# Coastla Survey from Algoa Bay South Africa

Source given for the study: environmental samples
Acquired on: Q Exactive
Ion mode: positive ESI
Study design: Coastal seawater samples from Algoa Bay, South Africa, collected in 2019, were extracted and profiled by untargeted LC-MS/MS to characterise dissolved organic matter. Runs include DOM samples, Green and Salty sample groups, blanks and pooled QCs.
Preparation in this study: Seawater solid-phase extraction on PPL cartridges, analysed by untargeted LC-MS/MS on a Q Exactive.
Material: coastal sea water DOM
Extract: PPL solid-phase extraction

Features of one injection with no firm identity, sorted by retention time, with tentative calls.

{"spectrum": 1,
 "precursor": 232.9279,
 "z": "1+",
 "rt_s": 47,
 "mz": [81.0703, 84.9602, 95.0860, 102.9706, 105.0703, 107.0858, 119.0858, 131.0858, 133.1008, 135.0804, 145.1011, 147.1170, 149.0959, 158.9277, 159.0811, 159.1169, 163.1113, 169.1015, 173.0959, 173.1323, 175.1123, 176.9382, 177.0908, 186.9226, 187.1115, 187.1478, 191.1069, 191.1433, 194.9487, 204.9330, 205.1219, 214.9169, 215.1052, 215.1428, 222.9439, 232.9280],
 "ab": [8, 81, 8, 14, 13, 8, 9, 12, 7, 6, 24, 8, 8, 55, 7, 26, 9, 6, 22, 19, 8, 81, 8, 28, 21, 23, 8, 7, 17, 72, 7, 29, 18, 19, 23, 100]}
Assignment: Reads as inorganic or metal-containing ion. A better scan would help confirm this.

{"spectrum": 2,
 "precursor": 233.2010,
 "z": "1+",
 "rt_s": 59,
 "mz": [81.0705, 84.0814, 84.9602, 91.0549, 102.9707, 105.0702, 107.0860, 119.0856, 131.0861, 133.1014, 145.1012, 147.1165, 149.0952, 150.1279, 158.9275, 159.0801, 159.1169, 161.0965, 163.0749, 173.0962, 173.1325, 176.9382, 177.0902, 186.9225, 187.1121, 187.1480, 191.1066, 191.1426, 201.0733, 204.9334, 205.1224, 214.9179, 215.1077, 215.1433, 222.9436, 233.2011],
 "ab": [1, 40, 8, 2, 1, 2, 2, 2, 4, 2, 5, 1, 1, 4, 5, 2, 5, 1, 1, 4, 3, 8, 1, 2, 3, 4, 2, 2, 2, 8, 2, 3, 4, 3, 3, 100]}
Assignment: Ion C15H25N2+, likely [M+H]+ of C15H24N2; structure open.

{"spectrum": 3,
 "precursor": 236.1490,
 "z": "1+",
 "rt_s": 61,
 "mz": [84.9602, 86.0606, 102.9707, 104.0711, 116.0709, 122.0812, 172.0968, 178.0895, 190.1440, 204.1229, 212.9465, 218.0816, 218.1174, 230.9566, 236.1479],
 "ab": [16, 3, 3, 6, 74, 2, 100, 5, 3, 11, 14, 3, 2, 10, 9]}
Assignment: Precursor loses CH4O to 204.1229. Ion C10H22NO5+, likely [M+H]+ of C10H21NO5; structure open.

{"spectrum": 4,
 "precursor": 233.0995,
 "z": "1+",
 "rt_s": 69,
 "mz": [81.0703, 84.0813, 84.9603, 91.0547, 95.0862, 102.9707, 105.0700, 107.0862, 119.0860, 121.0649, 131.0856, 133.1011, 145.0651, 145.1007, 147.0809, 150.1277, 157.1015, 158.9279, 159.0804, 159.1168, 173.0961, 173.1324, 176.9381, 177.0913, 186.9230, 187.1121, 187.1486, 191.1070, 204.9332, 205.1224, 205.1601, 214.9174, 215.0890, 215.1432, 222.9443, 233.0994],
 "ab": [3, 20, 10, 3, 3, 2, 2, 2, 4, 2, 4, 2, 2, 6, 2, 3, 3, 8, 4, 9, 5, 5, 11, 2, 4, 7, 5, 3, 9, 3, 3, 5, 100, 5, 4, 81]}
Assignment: Precursor loses H2O to 215.0890. By mass alone: 159.1168 C12H15+, 84.0813 C5H10N+.

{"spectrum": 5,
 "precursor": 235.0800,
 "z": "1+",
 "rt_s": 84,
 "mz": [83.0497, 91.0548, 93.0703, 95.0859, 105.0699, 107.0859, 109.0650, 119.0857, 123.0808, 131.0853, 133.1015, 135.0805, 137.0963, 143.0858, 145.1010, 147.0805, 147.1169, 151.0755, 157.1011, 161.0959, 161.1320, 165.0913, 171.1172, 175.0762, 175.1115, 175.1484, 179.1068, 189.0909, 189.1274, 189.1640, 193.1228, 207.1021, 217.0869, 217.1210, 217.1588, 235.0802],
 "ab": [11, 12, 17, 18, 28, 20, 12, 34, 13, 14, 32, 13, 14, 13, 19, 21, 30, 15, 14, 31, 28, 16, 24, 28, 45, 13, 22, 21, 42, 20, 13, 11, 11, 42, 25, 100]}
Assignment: Ion formula C8H12N4NaO3+; adduct and structure open. This ion alone may not settle the call. Some main peaks are unassigned, so the spectrum may be mixed.

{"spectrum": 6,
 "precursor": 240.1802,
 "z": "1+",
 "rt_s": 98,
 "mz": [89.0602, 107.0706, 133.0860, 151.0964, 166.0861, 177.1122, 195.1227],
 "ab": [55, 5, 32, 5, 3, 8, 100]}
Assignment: Precursor loses C2H7N to 195.1227. Main product ions: 195.1227 C8H19O5+, 177.1122 C8H17O4+, 89.0602 C4H9O2+. [M+NH4]+ of C10H22O5, probably 3,6,9,12-Tetraoxatetradecan-1-ol, CCOCCOCCOCCOCCO.
Ranked candidates for C10H22O5 [M+NH4]+: 0.73 3,6,9,12-Tetraoxatetradecan-1-ol, CCOCCOCCOCCOCCO; 0.27 other

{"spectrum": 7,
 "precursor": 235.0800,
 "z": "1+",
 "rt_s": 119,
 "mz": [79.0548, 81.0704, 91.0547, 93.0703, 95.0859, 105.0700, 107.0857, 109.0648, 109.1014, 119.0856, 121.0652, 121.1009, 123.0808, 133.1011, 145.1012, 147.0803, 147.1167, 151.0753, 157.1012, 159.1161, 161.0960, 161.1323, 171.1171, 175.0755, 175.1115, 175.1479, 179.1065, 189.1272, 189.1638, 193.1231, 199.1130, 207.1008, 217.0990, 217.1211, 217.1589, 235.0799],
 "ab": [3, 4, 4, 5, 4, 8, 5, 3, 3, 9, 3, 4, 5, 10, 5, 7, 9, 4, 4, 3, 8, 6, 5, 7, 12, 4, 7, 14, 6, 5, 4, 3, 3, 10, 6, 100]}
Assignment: Ion formula C8H12N4NaO3+; adduct and structure open. This ion alone may not settle the call.

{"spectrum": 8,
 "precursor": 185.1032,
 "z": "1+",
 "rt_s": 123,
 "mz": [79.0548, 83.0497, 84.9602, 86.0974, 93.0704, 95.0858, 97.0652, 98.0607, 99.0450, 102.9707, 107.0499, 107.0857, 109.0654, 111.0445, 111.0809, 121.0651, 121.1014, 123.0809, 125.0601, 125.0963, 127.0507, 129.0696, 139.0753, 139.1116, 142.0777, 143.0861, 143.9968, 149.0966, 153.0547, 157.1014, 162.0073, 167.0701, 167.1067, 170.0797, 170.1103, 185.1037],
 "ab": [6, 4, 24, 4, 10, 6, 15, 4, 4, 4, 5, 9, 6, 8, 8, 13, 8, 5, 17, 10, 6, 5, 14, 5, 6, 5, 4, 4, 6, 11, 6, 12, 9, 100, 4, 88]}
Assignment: Fragment formulas: 127.0507 C5H7N2O2+, 99.0450 C5H7O2+. Ion C7H13N4O2+, likely [M+H]+ of C7H12N4O2; structure open.

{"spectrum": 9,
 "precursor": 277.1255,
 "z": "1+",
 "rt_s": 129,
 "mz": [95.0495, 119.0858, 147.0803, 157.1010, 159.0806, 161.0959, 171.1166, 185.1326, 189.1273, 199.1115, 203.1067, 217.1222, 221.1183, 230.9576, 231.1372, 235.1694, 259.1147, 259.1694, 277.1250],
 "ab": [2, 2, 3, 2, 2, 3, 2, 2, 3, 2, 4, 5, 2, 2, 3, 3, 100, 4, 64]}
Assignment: Precursor loses H2O to 259.1147. Ion formula probably C16H21O2S+.

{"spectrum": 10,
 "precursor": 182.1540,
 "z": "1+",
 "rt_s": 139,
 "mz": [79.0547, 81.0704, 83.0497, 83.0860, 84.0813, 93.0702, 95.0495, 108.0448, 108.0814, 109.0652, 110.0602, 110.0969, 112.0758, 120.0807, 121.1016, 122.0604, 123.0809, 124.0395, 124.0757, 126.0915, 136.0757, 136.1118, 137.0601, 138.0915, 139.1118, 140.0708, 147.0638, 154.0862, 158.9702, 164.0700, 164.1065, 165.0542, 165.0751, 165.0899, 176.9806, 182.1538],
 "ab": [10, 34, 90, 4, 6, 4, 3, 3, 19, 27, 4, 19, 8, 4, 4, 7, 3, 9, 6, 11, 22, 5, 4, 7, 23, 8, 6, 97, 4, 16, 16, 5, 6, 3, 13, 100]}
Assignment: Precursor loses C4H8 to 126.0915. Fragment formulas: 83.0497 C5H7O+, 81.0704 C6H9+. Ion formula C11H20NO+; adduct and structure open.

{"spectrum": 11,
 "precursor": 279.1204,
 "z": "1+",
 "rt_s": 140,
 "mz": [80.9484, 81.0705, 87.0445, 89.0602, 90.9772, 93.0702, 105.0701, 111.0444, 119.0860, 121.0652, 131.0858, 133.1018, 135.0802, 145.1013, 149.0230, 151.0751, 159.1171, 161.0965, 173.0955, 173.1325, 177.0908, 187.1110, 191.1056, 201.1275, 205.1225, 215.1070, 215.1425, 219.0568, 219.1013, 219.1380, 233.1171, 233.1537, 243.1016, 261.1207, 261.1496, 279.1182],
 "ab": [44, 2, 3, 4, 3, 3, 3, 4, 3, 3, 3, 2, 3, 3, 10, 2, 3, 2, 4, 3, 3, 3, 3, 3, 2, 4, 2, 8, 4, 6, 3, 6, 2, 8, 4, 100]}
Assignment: By mass alone: 121.0652 C8H9O+, 119.0860 C9H11+, 111.0444 C6H7O2+, 105.0701 C8H9+, 93.0702 C7H9+, 89.0602 C4H9O2+, 87.0445 C4H7O2+.

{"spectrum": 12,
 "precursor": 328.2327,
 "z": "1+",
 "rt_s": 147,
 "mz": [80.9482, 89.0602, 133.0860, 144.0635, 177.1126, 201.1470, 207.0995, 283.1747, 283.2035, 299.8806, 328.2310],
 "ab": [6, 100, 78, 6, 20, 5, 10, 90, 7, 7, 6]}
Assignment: Precursor loses C2H7N to 283.1747. Tentatively CCOCCOCCOCCOCCOCCOCCO (C14H30O7, [M+NH4]+).
Ranked candidates for C14H30O7 [M+NH4]+: 0.62 CCOCCOCCOCCOCCOCCOCCO; 0.38 other

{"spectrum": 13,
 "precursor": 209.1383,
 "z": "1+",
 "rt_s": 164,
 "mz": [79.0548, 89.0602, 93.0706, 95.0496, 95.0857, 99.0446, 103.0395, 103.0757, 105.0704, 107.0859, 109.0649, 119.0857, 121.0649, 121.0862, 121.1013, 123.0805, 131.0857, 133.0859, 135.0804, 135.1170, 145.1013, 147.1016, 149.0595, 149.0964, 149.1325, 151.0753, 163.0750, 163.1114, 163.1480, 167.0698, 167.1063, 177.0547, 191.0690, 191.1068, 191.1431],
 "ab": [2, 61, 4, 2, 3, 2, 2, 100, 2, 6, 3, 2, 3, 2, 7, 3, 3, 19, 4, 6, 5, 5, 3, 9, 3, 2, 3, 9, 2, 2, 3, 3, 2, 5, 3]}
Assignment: Peaks explained: 147.1016 C7H15O3+, 107.0859 C8H11+, 103.0757 C5H11O2+, 89.0602 C4H9O2+. [M+H]+ of C9H20O5, probably COCCOCCOCCOCCO. Class: Organooxygen compounds.
Ranked candidates for C9H20O5 [M+H]+: 0.79 COCCOCCOCCOCCO; 0.21 other

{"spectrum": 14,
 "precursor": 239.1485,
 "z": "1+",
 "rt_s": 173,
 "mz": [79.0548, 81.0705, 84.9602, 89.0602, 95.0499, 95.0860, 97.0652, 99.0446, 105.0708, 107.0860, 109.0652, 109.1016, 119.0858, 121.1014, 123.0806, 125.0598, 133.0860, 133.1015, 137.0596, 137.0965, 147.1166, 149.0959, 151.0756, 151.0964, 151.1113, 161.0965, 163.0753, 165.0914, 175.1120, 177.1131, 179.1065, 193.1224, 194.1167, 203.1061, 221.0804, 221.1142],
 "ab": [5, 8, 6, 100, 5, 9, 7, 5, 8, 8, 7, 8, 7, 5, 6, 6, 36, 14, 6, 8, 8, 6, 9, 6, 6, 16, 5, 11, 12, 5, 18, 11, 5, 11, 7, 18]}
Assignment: Tentatively pentaethylene glycol, OCCOCCOCCOCCOCCO or a related isomer (C10H22O6, [M+H]+).
Ranked candidates for C10H22O6 [M+H]+: 0.43 pentaethylene glycol, OCCOCCOCCOCCOCCO; 0.57 other

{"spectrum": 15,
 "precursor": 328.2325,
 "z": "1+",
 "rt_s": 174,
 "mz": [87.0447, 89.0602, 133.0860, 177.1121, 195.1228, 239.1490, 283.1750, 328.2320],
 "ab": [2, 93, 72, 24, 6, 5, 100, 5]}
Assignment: Precursor loses C2H7N to 283.1750. Tentatively CCOCCOCCOCCOCCOCCOCCO (C14H30O7, [M+NH4]+).
Ranked candidates for C14H30O7 [M+NH4]+: 0.63 CCOCCOCCOCCOCCOCCOCCO; 0.37 other

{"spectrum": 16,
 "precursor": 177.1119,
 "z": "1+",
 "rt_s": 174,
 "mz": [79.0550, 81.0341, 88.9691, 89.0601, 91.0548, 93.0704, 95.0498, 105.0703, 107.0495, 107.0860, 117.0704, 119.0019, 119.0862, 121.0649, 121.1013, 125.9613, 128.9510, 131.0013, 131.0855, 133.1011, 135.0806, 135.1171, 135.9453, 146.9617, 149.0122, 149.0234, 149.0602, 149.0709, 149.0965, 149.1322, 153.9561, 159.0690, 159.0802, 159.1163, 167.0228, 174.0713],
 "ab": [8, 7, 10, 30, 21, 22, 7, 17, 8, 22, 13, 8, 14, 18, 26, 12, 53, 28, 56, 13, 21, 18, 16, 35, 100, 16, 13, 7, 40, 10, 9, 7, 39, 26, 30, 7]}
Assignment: Ion C8H17O4+, likely [M+H]+ of C8H16O4; structure open. Some main peaks are unassigned, so the spectrum may be mixed.
